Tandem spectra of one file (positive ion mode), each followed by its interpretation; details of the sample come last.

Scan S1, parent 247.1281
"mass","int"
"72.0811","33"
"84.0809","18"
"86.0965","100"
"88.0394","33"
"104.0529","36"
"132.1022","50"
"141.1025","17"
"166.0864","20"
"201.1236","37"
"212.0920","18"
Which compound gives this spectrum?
[M+H]+ of C10H18N2O5; a weak lead is Asp-Ile, CCC(C)C(NC(=O)C(N)CC(=O)O)C(=O)O or something close to it. Class: Carboxylic acids and derivatives. Confidence 0.62. Retention 46 s.
Fragment ions: m/z 212.0920 C10H14NO4+ (loss of H2O + NH3); m/z 201.1236 C9H17N2O3+ (loss of CH2O2); m/z 166.0864 C9H12NO2+ (loss of CH7NO3); m/z 141.1025 C7H13N2O+; m/z 132.1022 C6H14NO2+; m/z 88.0394 C3H6NO2+; m/z 86.0965 C5H12N+; m/z 84.0809 C5H10N+; m/z 72.0811 C4H10N+
Candidates for C10H18N2O5 [M+H]+, with the chance of each: Asp-Ile, CCC(C)C(NC(=O)C(N)CC(=O)O)C(=O)O (0.62); aspartylleucine, CC(C)CC(NC(=O)C(N)CC(=O)O)C(=O)O (0.11); other (0.27)

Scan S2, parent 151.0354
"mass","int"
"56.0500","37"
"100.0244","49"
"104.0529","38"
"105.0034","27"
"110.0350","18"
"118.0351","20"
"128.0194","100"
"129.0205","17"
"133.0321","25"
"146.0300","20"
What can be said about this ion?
Reads as magnesium adduct ion (MgC5H7N2O2+). A better scan would help confirm this. Confidence 0.77. Retention 46 s.

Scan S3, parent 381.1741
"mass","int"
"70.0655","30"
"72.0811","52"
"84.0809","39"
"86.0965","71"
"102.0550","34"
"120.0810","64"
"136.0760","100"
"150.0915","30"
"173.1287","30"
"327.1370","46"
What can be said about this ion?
Fragments with one fitting formula: 120.0810 C8H10N+, 102.0550 C4H8NO2+, 86.0965 C5H12N+, 84.0809 C5H10N+, 72.0811 C4H10N+, 70.0655 C4H8N+. Possible markers: 120.0810 (phenylalanine immonium), 86.0965 (leucine or isoleucine immonium), 84.0809 (lysine or pipecolate immonium). Retention 47 s.

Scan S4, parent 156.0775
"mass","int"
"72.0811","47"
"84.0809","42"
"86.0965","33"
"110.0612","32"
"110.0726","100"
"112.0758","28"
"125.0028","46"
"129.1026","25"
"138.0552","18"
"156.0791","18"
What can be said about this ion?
Likely histidine, NC(Cc1c[nH]cn1)C(=O)O (C6H9N3O2, [M+H]+). Retention 47 s.

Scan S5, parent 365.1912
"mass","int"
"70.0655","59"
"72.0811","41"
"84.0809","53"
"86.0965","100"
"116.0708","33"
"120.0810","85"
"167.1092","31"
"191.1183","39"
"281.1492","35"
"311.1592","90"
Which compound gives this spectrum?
Ion formula probably C15H29N2O8+. A better scan would help confirm this. Confidence 0.70. Retention 47 s.
Fragment ions: m/z 311.1592 C15H23N2O5+ (loss of 3 H2O); m/z 281.1492 C14H21N2O4+ (loss of CH8O4); m/z 191.1183 C11H15N2O+; m/z 120.0810 C8H10N+; m/z 116.0708 C5H10NO2+; m/z 86.0965 C5H12N+; m/z 84.0809 C5H10N+; m/z 72.0811 C4H10N+; m/z 70.0655 C4H8N+

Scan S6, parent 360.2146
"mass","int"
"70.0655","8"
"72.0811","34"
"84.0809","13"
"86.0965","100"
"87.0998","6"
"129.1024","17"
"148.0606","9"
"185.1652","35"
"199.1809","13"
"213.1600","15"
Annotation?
[M+H]+ of C16H29N3O6; a weak lead is Leu-Val-Glu, CC(C)CC(N)C(=O)NC(C(=O)NC(CCC(=O)O)C(=O)O)C(C)C or something close to it. Class: Polypeptides. Confidence 0.51. Retention 47 s.
Fragment ions: m/z 213.1600 C11H21N2O2+; m/z 199.1809 C11H23N2O+; m/z 185.1652 C10H21N2O+; m/z 148.0606 C5H10NO4+; m/z 129.1024 C6H13N2O+; m/z 86.0965 C5H12N+; m/z 84.0809 C5H10N+; m/z 72.0811 C4H10N+; m/z 70.0655 C4H8N+
Candidates for C16H29N3O6 [M+H]+, with the chance of each: Leu-Val-Glu, CC(C)CC(N)C(=O)NC(C(=O)NC(CCC(=O)O)C(=O)O)C(C)C (0.08); Val-Leu-Glu, CC(C)CC(NC(=O)C(N)C(C)C)C(=O)NC(CCC(=O)O)C(=O)O (0.06); other (0.86)

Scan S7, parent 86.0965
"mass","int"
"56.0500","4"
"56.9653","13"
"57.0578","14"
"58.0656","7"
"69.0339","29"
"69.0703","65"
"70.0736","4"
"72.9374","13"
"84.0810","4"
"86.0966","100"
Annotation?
C5H12N+; most likely C5H11N as [M+H]+. No structure assigned. Confidence 0.79. Retention 48 s.
Fragment ions: m/z 86.0966 precursor; m/z 69.0703 C5H9+ (loss of NH3); m/z 58.0656 C3H8N+ (loss of C2H4); m/z 56.0500 C3H6N+ (loss of C2H6)
Candidates for C5H11N [M+H]+, with the chance of each: Piperidine, C1CCNCC1 (0.16); pentan-2-imine, CCCC(C)=N (0.04); 2-Methylpyrrolidine, CC1CCCN1 (0.03); other (0.77)

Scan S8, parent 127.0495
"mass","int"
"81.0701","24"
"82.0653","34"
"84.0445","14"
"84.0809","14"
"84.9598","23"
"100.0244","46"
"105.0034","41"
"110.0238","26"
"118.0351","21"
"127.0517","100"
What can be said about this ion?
Losses from the precursor: NH3 to 110.0238, HNCO to 84.0445. Fragments with one fitting formula: 110.0238 C5H4NO2+, 84.0445 C4H6NO+. Possible markers: 84.0445 (glutamate or glutamine fragment). Retention 48 s.

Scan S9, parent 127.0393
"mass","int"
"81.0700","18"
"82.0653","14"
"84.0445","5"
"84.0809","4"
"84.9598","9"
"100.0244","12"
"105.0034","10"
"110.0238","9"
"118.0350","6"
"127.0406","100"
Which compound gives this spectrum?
Unassigned. Retention 50 s.

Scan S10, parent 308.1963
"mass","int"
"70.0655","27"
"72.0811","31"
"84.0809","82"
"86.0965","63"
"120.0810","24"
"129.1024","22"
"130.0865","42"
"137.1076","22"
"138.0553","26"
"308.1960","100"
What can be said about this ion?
C16H26N3O3+; most likely C16H25N3O3 as [M+H]+. No structure assigned. Confidence 0.77. Retention 51 s.
Fragment ions: m/z 308.1960 precursor; m/z 138.0553 C7H8NO2+; m/z 137.1076 C8H13N2+; m/z 130.0865 C6H12NO2+; m/z 129.1024 C6H13N2O+; m/z 120.0810 C8H10N+; m/z 86.0965 C5H12N+; m/z 84.0809 C5H10N+; m/z 72.0811 C4H10N+; m/z 70.0655 C4H8N+

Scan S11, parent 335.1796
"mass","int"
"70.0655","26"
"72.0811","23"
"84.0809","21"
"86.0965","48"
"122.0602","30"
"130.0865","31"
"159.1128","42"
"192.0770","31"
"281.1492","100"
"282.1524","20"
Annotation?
C14H27N2O7+; most likely C14H26N2O7 as [M+H]+. No structure assigned. Confidence 0.71. Retention 52 s.
Fragment ions: m/z 281.1492 C14H21N2O4+ (loss of 3 H2O); m/z 159.1128 C7H15N2O2+; m/z 130.0865 C6H12NO2+; m/z 122.0602 C7H8NO+; m/z 86.0965 C5H12N+; m/z 84.0809 C5H10N+; m/z 72.0811 C4H10N+; m/z 70.0655 C4H8N+

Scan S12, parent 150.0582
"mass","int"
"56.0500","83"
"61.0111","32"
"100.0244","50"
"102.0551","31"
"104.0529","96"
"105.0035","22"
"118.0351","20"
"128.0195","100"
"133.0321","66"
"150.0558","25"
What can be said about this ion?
Best structure, with high confidence: Methionine, CSCCC(N)C(=O)O (C5H11NO2S, [M+H]+). Class: Carboxylic acids and derivatives. Confidence 0.96. Retention 52 s.
Fragment ions: m/z 133.0321 C5H9O2S+ (loss of NH3); m/z 104.0529 C4H10NS+ (loss of CH2O2); m/z 102.0551 C4H8NO2+ (loss of CH4S); m/z 61.0111 C2H5S+ (loss of C3H7NO2); m/z 56.0500 C3H6N+ (loss of C2H6O2S)
Candidates for C5H11NO2S [M+H]+, with the chance of each: Methionine, CSCCC(N)C(=O)O (0.96); other (0.04)

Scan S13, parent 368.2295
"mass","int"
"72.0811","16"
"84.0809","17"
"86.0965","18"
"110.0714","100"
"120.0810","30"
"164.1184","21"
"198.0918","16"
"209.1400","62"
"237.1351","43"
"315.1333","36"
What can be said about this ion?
C17H30N5O4+; most likely C17H29N5O4 as [M+H]+. No structure assigned. Confidence 0.95. Retention 52 s.
Fragment ions: m/z 237.1351 C11H17N4O2+; m/z 209.1400 C10H17N4O+; m/z 198.0918 C13H12NO+; m/z 164.1184 C9H14N3+; m/z 120.0810 C8H10N+; m/z 110.0714 C5H8N3+; m/z 86.0965 C5H12N+; m/z 84.0809 C5H10N+; m/z 72.0811 C4H10N+
Candidates for C17H29N5O4 [M+H]+, with the chance of each: CCC(C)C(NC(=O)C(NC(=O)C(N)Cc1cnc[nH]1)C(C)C)C(=O)O (0.17); CC(C)CC(NC(=O)C(NC(=O)C(N)Cc1cnc[nH]1)C(C)C)C(=O)O (0.06); other (0.77)

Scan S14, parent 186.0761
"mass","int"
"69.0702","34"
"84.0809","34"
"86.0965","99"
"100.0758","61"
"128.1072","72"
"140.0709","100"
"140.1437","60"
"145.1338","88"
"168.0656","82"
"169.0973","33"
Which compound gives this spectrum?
C8H12NO4+; most likely C8H11NO4 as [M+H]+. No structure assigned. Confidence 0.82. Retention 53 s.
Fragment ions: m/z 168.0656 C8H10NO3+ (loss of H2O); m/z 140.0709 C7H10NO2+ (loss of CH2O2); m/z 100.0758 C5H10NO+ (loss of C3H2O3); m/z 86.0965 C5H12N+ (loss of C3O4); m/z 84.0809 C5H10N+; m/z 69.0702 C5H9+

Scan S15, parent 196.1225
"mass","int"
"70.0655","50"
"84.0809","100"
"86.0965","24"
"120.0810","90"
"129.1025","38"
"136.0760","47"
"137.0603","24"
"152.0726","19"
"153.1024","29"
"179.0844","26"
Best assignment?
Fragments with one fitting formula: 120.0810 C8H10N+, 86.0965 C5H12N+. Possible markers: 120.0810 (phenylalanine immonium), 86.0965 (leucine or isoleucine immonium). Retention 53 s.

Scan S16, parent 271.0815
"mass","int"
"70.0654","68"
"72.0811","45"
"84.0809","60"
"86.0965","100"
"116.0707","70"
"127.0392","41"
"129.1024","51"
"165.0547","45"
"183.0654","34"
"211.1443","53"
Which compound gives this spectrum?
Fragments with one fitting formula: 116.0707 C5H10NO2+, 84.0809 C5H10N+, 70.0654 C4H8N+. Possible markers: 84.0809 (lysine or pipecolate immonium), 70.0654 (proline immonium). Retention 54 s.

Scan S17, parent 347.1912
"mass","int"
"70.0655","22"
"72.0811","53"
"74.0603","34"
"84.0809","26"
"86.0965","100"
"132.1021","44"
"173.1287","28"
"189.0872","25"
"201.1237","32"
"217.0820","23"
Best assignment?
C14H27N4O6+; most likely C14H26N4O6 as [M+H]+. No structure assigned. Confidence 0.83. Retention 54 s.
Fragment ions: m/z 217.0820 C8H13N2O5+; m/z 201.1237 C9H17N2O3+; m/z 189.0872 C7H13N2O4+; m/z 173.1287 C8H17N2O2+; m/z 132.1021 C6H14NO2+; m/z 86.0965 C5H12N+; m/z 84.0809 C5H10N+; m/z 74.0603 C3H8NO+; m/z 72.0811 C4H10N+; m/z 70.0655 C4H8N+

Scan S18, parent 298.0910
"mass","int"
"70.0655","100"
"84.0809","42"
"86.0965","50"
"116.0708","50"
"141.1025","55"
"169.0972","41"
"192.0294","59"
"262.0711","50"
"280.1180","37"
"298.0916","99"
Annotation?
Reads as metal adduct ion. Confidence 0.50. Retention 55 s.

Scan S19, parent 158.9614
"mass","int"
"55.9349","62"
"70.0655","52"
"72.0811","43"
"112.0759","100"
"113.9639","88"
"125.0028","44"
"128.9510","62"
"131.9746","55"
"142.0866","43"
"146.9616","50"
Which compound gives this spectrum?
Reads as iron adduct ion (FeC3H5NO3+). Confidence 0.96. Retention 56 s.

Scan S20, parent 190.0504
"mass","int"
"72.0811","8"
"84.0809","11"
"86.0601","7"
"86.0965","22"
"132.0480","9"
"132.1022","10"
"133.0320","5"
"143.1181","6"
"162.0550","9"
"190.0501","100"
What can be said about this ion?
Ion formula probably C10H8NO3+. Another ion of the same compound would help confirm this. Retention 56 s.

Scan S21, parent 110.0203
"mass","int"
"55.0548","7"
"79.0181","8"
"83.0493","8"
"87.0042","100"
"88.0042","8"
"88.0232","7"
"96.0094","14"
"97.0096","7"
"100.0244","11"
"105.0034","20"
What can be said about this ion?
Reads as magnesium adduct ion (MgC2H4N3O+). Confidence 0.91. Retention 56 s.

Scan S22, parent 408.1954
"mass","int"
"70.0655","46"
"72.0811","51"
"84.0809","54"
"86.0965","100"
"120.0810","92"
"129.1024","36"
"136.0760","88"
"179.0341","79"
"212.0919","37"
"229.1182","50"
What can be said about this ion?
Ion formula probably C16H30N3O9+. Confidence 0.52. Retention 56 s.
Fragment ions: m/z 229.1182 C10H17N2O4+; m/z 212.0919 C10H14NO4+; m/z 179.0341 C9H7O4+; m/z 136.0760 C8H10NO+; m/z 129.1024 C6H13N2O+; m/z 120.0810 C8H10N+; m/z 86.0965 C5H12N+; m/z 84.0809 C5H10N+; m/z 72.0811 C4H10N+; m/z 70.0655 C4H8N+

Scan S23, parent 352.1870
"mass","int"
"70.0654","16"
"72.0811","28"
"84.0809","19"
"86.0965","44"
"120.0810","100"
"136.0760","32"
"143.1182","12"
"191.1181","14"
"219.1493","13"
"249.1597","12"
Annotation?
C17H26N3O5+; most likely C17H25N3O5 as [M+H]+. No structure assigned. A better scan would help confirm this. Confidence 0.87. Retention 57 s.
Fragment ions: m/z 249.1597 C14H21N2O2+; m/z 219.1493 C13H19N2O+; m/z 191.1181 C11H15N2O+; m/z 143.1182 C7H15N2O+; m/z 136.0760 C8H10NO+; m/z 120.0810 C8H10N+; m/z 86.0965 C5H12N+; m/z 84.0809 C5H10N+; m/z 72.0811 C4H10N+; m/z 70.0654 C4H8N+

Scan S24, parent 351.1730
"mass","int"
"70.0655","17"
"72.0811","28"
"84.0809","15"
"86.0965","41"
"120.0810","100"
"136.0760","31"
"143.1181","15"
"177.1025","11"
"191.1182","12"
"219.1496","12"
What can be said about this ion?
C14H27N2O8+; most likely C14H26N2O8 as [M+H]+. No structure assigned. A better scan would help confirm this. Confidence 0.75. Retention 58 s.
Fragment ions: m/z 219.1496 C13H19N2O+; m/z 191.1182 C11H15N2O+; m/z 177.1025 C10H13N2O+; m/z 143.1181 C7H15N2O+; m/z 136.0760 C8H10NO+; m/z 120.0810 C8H10N+; m/z 86.0965 C5H12N+; m/z 84.0809 C5H10N+; m/z 72.0811 C4H10N+; m/z 70.0655 C4H8N+

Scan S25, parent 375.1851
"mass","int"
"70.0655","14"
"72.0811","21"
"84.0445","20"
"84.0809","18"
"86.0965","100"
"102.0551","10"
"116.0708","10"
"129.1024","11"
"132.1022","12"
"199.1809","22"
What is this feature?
[M+H]+ of C15H26N4O7; a weak lead is Glu-Asn-Ile, CCC(C)C(NC(=O)C(CC(N)=O)NC(=O)C(N)CCC(=O)O)C(=O)O or something close to it. Confidence 0.50. Retention 58 s.
Fragment ions: m/z 199.1809 C11H23N2O+; m/z 132.1022 C6H14NO2+; m/z 129.1024 C6H13N2O+; m/z 116.0708 C5H10NO2+; m/z 102.0551 C4H8NO2+; m/z 86.0965 C5H12N+; m/z 84.0809 C5H10N+; m/z 84.0445 C4H6NO+; m/z 72.0811 C4H10N+; m/z 70.0655 C4H8N+

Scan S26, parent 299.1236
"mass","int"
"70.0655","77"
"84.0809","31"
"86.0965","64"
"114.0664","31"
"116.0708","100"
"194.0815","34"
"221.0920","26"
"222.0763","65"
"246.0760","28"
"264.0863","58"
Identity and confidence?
Ion formula probably C13H19N2O6+. Confidence 0.74. Retention 59 s.
Fragment ions: m/z 264.0863 C13H14NO5+ (loss of H2O + NH3); m/z 246.0760 C13H12NO4+ (loss of 2 H2O + NH3); m/z 222.0763 C11H12NO4+ (loss of C2H7NO2); m/z 221.0920 C11H13N2O3+ (loss of C2H6O3); m/z 194.0815 C10H12NO3+; m/z 116.0708 C5H10NO2+; m/z 86.0965 C5H12N+; m/z 84.0809 C5H10N+; m/z 70.0655 C4H8N+
Candidates for C13H15NO6 [M+NH4]+, with the chance of each: O=C(O)CCc1cc(O)c2n(c1=O)C(C(=O)O)CCC2 (0.16); other (0.84)

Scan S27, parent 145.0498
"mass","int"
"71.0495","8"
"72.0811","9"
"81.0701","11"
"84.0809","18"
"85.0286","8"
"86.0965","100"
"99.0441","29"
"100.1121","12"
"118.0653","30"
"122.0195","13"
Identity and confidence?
Losses from the precursor: CH2O2 to 99.0441. Fragments with one fitting formula: 85.0286 C4H5O2+. Retention 62 s.

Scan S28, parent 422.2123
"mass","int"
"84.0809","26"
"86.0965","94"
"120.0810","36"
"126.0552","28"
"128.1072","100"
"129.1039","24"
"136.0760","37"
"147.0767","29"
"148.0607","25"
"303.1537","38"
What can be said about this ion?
Fragments with one fitting formula: 120.0810 C8H10N+, 86.0965 C5H12N+, 84.0809 C5H10N+. Possible markers: 120.0810 (phenylalanine immonium), 86.0965 (leucine or isoleucine immonium), 84.0809 (lysine or pipecolate immonium). Retention 63 s.

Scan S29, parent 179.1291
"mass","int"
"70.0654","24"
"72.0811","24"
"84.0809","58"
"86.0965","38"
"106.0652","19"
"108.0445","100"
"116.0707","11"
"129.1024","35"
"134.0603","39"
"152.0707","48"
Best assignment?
Ion formula probably C9H15N4+. This spectrum alone may not be enough to confirm it. Confidence 0.71. Retention 64 s.
Fragment ions: m/z 106.0652 C7H8N+ (loss of C2H7N3); m/z 86.0965 C5H12N+ (loss of C4H3N3); m/z 84.0809 C5H10N+ (loss of C4H5N3); m/z 72.0811 C4H10N+; m/z 70.0654 C4H8N+

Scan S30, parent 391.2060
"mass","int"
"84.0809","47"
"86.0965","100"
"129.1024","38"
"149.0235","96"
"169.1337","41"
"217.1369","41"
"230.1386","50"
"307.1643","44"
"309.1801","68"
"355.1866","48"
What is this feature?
C17H31N2O8+; most likely C17H30N2O8 as [M+H]+. No structure assigned. A better scan would help confirm this. Confidence 0.83. Retention 65 s.
Fragment ions: m/z 355.1866 C17H27N2O6+ (loss of 2 H2O); m/z 309.1801 C16H25N2O4+ (loss of CH6O4); m/z 307.1643 C16H23N2O4+ (loss of CH8O4); m/z 230.1386 C11H20NO4+; m/z 169.1337 C9H17N2O+; m/z 149.0235 C8H5O3+; m/z 129.1024 C6H13N2O+; m/z 86.0965 C5H12N+; m/z 84.0809 C5H10N+

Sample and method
Sample origin: Mus musculus
Instrument: Q-Exactive
Preparation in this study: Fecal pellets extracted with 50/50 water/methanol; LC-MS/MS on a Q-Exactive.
Medium: high-fat diet
Material: feces
Extract: 50/50 water/methanol
Genotype: LDLR knockout
Project: Mouse Fecal Metabolites
Keywords: Mouse, Fecal, Feces
Repository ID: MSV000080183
